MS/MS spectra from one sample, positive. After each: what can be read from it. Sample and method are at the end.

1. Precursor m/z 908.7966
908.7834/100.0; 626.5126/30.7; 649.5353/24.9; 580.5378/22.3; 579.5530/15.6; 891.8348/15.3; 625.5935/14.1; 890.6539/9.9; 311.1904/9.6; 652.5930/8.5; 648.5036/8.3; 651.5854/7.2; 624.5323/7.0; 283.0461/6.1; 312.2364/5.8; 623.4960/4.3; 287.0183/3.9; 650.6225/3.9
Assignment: Best ion formula, uncertain: C59H106NO5+. A better scan would help confirm this. Elutes at 68.5 min.

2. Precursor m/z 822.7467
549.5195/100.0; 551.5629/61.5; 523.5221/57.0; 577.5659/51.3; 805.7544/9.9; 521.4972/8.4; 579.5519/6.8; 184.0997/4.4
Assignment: Best ion formula, uncertain: C51H100NO6+. Elutes at 68.7 min.

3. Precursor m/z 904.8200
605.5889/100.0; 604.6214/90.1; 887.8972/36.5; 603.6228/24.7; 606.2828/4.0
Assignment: Best ion formula, uncertain: C57H108NO6+. The selected precursor is its M+2 isotope peak. Elutes at 68.7 min.

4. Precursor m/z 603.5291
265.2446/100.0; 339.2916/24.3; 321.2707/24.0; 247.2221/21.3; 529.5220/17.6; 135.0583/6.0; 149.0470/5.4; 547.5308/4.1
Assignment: Best ion formula, uncertain: C39H71O4+. Elutes at 68.8 min.

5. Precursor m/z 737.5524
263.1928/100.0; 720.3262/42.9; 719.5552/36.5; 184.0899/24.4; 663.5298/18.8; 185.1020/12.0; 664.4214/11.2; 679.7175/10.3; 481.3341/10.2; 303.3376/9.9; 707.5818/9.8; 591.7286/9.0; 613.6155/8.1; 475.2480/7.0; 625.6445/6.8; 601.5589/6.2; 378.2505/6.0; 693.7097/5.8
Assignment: Best ion formula, uncertain: C42H78N2O6P+. A better scan would help confirm this. Elutes at 68.8 min.

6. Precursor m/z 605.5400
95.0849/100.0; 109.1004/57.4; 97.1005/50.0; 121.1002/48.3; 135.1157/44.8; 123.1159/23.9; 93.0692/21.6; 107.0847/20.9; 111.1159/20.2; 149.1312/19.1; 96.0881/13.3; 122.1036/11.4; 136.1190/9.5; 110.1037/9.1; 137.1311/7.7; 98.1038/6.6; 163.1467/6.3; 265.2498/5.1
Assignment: Small ions: 163.1467 C12H19+, 149.1312 C11H17+, 137.1311 C10H17+, 135.1157 C10H15+, 123.1159 C9H15+, 121.1002 C9H13+, 111.1159 C8H15+, 109.1004 C8H13+, 107.0847 C8H11+, 97.1005 C7H13+, 95.0849 C7H11+, 93.0692 C7H9+. Elutes at 69.0 min.

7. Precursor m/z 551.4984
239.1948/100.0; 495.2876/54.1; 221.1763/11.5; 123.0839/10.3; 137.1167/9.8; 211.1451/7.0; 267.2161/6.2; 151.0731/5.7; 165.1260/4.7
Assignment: The ion is C35H67O4+. A better scan would help confirm this. Elutes at 69.1 min.

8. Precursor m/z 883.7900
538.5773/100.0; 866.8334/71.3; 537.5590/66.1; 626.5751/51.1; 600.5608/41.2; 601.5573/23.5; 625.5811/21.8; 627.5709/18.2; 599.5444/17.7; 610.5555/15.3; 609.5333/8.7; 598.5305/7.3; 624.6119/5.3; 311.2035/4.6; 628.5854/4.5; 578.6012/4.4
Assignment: Best ion formula, uncertain: C57H104NO5+. The selected precursor is its M+1 isotope peak. Elutes at 69.2 min.

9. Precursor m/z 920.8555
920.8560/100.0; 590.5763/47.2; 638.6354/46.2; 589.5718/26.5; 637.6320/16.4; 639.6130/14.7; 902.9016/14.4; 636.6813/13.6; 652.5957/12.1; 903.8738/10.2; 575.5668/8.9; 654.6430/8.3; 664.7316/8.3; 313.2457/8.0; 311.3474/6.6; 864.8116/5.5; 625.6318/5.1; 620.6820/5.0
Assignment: Best ion formula, uncertain: C58H114NO6+. Elutes at 69.3 min.

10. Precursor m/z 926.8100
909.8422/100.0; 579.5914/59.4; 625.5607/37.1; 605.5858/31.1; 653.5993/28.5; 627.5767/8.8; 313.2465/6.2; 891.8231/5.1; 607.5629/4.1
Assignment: Best ion formula, uncertain: C59H108NO6+. A better scan would help confirm this. Elutes at 69.3 min.

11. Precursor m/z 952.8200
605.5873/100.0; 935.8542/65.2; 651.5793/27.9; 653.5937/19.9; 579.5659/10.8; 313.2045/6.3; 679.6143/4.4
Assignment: Best ion formula, uncertain: C61H110NO6+. A better scan would help confirm this. Elutes at 69.4 min.

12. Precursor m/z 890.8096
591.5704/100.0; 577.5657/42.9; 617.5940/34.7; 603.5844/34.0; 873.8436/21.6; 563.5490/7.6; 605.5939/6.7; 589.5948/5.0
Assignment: Best ion formula, uncertain: C56H108NO6+. A better scan would help confirm this. Elutes at 69.4 min.

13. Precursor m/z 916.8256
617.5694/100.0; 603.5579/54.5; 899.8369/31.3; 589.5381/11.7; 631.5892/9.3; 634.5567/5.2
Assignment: Best ion formula, uncertain: C58H110NO6+. Elutes at 69.4 min.

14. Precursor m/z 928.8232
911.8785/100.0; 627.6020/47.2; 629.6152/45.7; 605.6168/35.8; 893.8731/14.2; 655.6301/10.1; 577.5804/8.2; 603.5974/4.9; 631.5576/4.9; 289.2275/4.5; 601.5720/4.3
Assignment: Best ion formula, uncertain: C59H110NO6+. Class: Glycerolipids. A better scan would help confirm this. Elutes at 69.4 min.
Assigned peaks: 601.5720 C37H77O5+; 605.6168 C41H81O2+; 627.6020 C43H79O2+; 629.6152 C43H81O2+

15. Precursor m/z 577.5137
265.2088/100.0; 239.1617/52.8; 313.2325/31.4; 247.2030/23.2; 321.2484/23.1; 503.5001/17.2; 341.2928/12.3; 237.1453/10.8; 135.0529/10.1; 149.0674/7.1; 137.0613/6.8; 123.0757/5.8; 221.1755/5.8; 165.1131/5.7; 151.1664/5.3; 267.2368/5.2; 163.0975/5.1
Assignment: Best ion formula, uncertain: C37H69O4+. A better scan would help confirm this. Elutes at 69.5 min.

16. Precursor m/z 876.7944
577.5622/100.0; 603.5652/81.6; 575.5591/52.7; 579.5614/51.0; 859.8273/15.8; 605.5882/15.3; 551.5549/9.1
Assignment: Best ion formula, uncertain: C55H106NO6+. Elutes at 69.6 min.

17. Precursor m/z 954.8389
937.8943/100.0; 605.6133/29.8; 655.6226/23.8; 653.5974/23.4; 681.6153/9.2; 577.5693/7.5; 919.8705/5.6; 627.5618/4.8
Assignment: The ion is C61H112NO6+. A better scan would help confirm this. Some main peaks are unassigned, so the spectrum may be mixed. Elutes at 69.6 min.

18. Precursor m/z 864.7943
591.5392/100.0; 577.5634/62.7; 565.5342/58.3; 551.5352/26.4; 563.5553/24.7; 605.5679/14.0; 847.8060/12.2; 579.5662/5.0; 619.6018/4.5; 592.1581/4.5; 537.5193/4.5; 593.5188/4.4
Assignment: Best ion formula, uncertain: C54H106NO6+. Elutes at 69.7 min.

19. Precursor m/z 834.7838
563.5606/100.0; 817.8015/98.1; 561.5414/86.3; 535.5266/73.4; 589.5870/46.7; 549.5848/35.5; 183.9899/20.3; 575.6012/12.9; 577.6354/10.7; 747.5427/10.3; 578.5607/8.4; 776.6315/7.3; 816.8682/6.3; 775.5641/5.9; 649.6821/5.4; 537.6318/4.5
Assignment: Best ion formula, uncertain: C53H104NO5+. Elutes at 69.7 min.
Assigned peaks: 589.5870 C40H77O2+; 649.6821 C44H89O2+

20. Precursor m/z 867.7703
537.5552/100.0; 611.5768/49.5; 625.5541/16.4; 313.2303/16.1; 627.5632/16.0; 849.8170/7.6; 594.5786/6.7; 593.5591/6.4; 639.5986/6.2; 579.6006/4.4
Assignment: C57H103O5+; most likely C57H102O5 as [M+H]+. No structure assigned. A better scan would help confirm this. Elutes at 69.7 min.
Assigned peaks: 537.5552 C36H73O2+; 579.6006 C39H79O2+; 593.5591 C42H73O+; 627.5632 C42H75O3+

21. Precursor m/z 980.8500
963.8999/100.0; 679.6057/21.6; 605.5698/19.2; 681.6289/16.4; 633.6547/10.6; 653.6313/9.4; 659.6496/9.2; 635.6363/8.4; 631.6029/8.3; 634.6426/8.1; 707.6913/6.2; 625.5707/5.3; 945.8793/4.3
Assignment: Best ion formula, uncertain: C63H112NO6+. The selected precursor is its M+2 isotope peak. Elutes at 69.8 min.

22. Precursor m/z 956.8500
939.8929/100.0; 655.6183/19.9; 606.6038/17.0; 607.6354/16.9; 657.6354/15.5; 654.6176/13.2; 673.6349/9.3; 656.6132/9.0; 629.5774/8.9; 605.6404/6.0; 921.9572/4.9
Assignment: Best ion formula, uncertain: C61H112NO6+. The selected precursor is its M+2 isotope peak. Elutes at 69.8 min.

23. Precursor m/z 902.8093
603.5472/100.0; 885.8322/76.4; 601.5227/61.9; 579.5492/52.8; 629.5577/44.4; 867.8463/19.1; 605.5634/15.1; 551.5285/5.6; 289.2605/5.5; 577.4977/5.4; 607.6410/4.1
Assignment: The ion is C57H108NO6+. Elutes at 69.9 min.

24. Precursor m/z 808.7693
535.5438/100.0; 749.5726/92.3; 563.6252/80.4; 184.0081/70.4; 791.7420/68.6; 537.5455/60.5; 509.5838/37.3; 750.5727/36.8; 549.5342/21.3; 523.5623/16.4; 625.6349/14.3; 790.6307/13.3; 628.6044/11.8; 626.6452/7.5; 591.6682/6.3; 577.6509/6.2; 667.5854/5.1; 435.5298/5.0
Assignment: Best ion formula, uncertain: C51H102NO5+. Elutes at 69.9 min.

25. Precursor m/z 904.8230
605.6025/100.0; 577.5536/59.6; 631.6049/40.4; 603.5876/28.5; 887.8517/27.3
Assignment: Best ion formula, uncertain: C57H110NO6+. Elutes at 70.0 min.

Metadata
Sample origin: Homo sapiens
MS platform: LTQ Orbitrap Velos
Preparation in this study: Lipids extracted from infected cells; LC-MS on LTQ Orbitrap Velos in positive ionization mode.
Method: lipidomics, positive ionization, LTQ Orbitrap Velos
Strain: 2B4
Dose: MOI 5
Treatment: icSARS-CoV infection
Material: cells
Time: 24 h post-infection
Study: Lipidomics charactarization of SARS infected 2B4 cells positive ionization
Keywords: proteomics
MassIVE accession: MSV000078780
